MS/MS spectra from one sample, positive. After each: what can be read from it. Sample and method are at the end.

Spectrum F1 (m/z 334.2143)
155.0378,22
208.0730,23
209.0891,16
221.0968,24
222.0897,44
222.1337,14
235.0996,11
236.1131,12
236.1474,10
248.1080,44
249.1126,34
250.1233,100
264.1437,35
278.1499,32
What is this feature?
Losses from the precursor: C4H8 to 278.1499. Candidate ion formulas, none certain: C23H28NO+ (66% of fragment height); C15H32N3O3S+ (77% of fragment height). If right, neutral C23H27NO, [M+H]+. Assuming C23H28NO+: assigned ions: 278.1499 C19H20NO+, 250.1233 C17H16NO+, 248.1080 C17H14NO+, 222.0897 C15H12NO+, 221.0968 C16H13O+, 208.0730 C14H10NO+. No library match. Observed at 23 s.

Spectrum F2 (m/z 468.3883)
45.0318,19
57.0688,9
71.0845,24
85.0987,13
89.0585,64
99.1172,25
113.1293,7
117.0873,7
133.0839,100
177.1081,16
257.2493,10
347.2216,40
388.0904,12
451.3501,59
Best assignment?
Ion C24H54NO7+, likely [M+NH4]+ of C24H50O7; structure open. (p = 0.71). Observed at 29 s.
Structure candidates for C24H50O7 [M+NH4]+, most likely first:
- Hexaethylene glycol monododecyl ether, CCCCCCCCCCCCOCCOCCOCCOCCOCCOCCO 0.39
- CCCCCCCCCCCCCOCC(O)COCCOCCOCCOCCO 0.08
- CCCCCCCOCCOCCOCCOCCOCCOCCOCCCCC 0.03
- other 0.50
Annotated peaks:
- 257.2493 C16H33O2+
- 99.1172 C7H15+
- 71.0845 C5H11+
- 57.0688 C4H9+
- 45.0318 C2H5O+

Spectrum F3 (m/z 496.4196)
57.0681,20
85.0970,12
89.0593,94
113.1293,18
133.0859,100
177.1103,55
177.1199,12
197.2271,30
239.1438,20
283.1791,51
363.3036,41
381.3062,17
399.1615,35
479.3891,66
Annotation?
Tentative composition C26H58NO7+. (p = 0.58). Observed at 28 s.
Structure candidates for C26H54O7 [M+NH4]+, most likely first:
- 3,6,9,12,15,18-Hexaoxadotriacontan-1-ol, CCCCCCCCCCCCCCOCCOCCOCCOCCOCCOCCO 0.39
- other 0.61
Annotated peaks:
- 479.3891 C26H55O7+ loss of NH3
- 197.2271 C14H29+
- 57.0681 C4H9+

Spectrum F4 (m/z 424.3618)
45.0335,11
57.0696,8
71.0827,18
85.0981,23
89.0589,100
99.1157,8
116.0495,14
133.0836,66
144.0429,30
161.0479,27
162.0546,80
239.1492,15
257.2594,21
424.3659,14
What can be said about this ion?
Tentative composition C22H50NO6+. Observed at 28 s.

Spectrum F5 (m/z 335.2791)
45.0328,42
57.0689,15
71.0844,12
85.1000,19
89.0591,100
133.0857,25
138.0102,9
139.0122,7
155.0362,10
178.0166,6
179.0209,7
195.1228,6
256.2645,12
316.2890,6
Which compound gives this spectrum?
Tentative composition C18H39O5+. (p = 0.56). Observed at 34 s.
Structure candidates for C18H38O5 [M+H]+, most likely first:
- 2-[2-[2-(2-decoxyethoxy)ethoxy]ethoxy]ethanol, CCCCCCCCCCOCCOCCOCCOCCO 0.43
- other 0.57
Annotated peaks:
- 195.1228 C8H19O5+
- 85.1000 C6H13+
- 71.0844 C5H11+
- 57.0689 C4H9+
- 45.0328 C2H5O+

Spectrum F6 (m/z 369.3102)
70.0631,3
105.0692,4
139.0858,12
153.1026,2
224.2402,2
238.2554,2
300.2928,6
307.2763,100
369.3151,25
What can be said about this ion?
Candidate ion formulas, none certain: C21H41N2O3+ (78% of fragment height). If right, neutral C21H40N2O3, [M+H]+. Assuming C21H41N2O3+: fragment formulas: 307.2763 C19H35N2O+, 139.0858 C7H11N2O+. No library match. Observed at 33 s.

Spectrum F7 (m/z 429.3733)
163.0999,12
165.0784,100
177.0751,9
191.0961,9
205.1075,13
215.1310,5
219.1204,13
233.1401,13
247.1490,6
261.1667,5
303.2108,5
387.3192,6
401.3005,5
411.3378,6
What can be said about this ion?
Ion formula C29H49O2+; adduct and structure open. A better scan would help confirm this. Some main peaks are unassigned, so the spectrum may be mixed. Observed at 21 s.

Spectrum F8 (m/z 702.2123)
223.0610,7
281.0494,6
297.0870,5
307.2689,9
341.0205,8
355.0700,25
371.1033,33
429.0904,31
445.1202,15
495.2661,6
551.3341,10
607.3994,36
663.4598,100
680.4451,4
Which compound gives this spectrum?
Reads as siloxane background ion. A better scan would help confirm this. (p = 0.93). Observed at 31 s.

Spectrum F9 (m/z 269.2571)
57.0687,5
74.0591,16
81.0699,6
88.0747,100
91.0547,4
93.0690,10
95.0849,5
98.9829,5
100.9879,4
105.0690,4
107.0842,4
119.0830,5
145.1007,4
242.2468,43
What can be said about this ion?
Losses from the precursor: HCN to 242.2468. Fragments with one fitting formula: 88.0747 C4H10NO+, 74.0591 C3H8NO+, 57.0687 C4H9+. Candidate ion formulas, none certain: C16H33N2O+ (85% of fragment height). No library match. Observed at 31 s.

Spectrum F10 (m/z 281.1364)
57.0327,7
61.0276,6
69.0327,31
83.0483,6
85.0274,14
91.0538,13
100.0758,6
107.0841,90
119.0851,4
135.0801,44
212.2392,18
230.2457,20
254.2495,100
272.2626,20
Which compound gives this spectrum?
Tentative composition C15H21O5+. (p = 0.79). Observed at 35 s.
Annotated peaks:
- 135.0801 C9H11O+
- 119.0851 C9H11+
- 107.0841 C8H11+
- 91.0538 C7H7+
- 85.0274 C4H5O2+
- 83.0483 C5H7O+
- 69.0327 C4H5O+
- 61.0276 C2H5O2+
- 57.0327 C3H5O+

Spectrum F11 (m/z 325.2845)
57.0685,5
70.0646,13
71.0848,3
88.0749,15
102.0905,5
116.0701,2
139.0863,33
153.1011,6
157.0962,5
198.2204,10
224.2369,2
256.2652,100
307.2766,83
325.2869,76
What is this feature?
Tentative composition C19H37N2O2+. (p = 0.61). Observed at 33 s.
Annotated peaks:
- 325.2869 C19H37N2O2+ (precursor)
- 307.2766 C19H35N2O+ loss of H2O
- 256.2652 C16H34NO+ loss of C3H3NO
- 198.2204 C13H28N+
- 157.0962 C7H13N2O2+
- 153.1011 C8H13N2O+
- 139.0863 C7H11N2O+
- 102.0905 C5H12NO+
- 88.0749 C4H10NO+
- 70.0646 C4H8N+
- 57.0685 C4H9+

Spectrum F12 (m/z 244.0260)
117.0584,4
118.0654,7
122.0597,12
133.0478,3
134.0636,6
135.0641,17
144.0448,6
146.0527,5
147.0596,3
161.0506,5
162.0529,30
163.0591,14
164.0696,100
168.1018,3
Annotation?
Ion C9H10NO5S+, likely [M+H]+ of C9H9NO5S; structure open. A better scan would help confirm this. (p = 0.92). Observed at 28 s.
Structure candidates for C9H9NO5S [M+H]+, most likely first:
- O=C1CCc2cc(OS(=O)(=O)O)ccc2N1 (in silico) 0.18
- other 0.82
Annotated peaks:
- 164.0696 C9H10NO2+ loss of SO3
- 162.0529 C9H8NO2+ loss of H2O3S
- 144.0448 C9H6NO+ loss of H4O4S
- 122.0597 C7H8NO+
- 118.0654 C8H8N+

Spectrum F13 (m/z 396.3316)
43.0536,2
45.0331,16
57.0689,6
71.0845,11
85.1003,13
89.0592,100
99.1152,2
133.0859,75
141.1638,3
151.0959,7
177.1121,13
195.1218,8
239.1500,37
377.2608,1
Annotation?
Tentatively 2-[2-[2-[2-(2-decoxyethoxy)ethoxy]ethoxy]ethoxy]ethanol, CCCCCCCCCCOCCOCCOCCOCCOCCO or a related isomer (C20H42O6, [M+NH4]+). (p = 0.55). Observed at 34 s.
Structure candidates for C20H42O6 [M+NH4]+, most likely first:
- 2-[2-[2-[2-(2-decoxyethoxy)ethoxy]ethoxy]ethoxy]ethanol, CCCCCCCCCCOCCOCCOCCOCCOCCO 0.55
- CCCCC(C)CCCCOCCOCCOCCOCCOCCO 0.06
- CCCCCC(CCC)COCCOCCOCCOCCOCCO 0.04
- other 0.35
Annotated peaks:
- 239.1500 C10H23O6+
- 195.1218 C8H19O5+
- 177.1121 C8H17O4+
- 151.0959 C6H15O4+
- 133.0859 C6H13O3+
- 89.0592 C4H9O2+
- 85.1003 C6H13+
- 71.0845 C5H11+
- 57.0689 C4H9+
- 45.0331 C2H5O+

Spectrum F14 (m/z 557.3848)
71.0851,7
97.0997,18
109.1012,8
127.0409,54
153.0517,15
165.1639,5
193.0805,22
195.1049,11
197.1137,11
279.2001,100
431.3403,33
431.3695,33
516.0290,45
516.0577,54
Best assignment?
Fragments with one fitting formula: 165.1639 C12H21+, 109.1012 C8H13+, 97.0997 C7H13+, 71.0851 C5H11+. No formula scored well. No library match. Observed at 21 s.

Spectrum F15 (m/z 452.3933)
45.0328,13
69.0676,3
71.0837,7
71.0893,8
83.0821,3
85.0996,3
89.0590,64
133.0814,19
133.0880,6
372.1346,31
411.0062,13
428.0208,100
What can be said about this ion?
Ion formula C24H54NO6+; adduct and structure open. A better scan would help confirm this. Some main peaks are unassigned, so the spectrum may be mixed. Observed at 28 s.

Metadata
Preparation in this study: UPLC-QTOF-MS of vinegar, positive mode.
Study design: Metabolites in vinegar were profiled by UPLC-QTOF-MS.
Method: positive mode UPLC-QTOF
Run type: pooled QC
Project: Analysis of metabolites in vinegar using UPLC-Qtof-MS
